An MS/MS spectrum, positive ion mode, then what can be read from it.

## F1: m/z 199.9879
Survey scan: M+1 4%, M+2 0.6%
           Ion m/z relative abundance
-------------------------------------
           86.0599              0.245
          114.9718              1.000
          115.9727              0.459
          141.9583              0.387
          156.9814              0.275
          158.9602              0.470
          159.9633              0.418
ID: Likely inorganic or metal-containing ion. It comes off at 465 s. CE 30.

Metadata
Sample origin: Lacticaseibacillus casei
Instrument: Thermo Orbitrap Exploris 120
Run details: medium: MRS; method: positive ion mode, reversed phase; genotype: wild type; dose: 1.5 mM; material: bacterial cells; treatment: hydrogen peroxide oxidative stress; time: 2 hours
Data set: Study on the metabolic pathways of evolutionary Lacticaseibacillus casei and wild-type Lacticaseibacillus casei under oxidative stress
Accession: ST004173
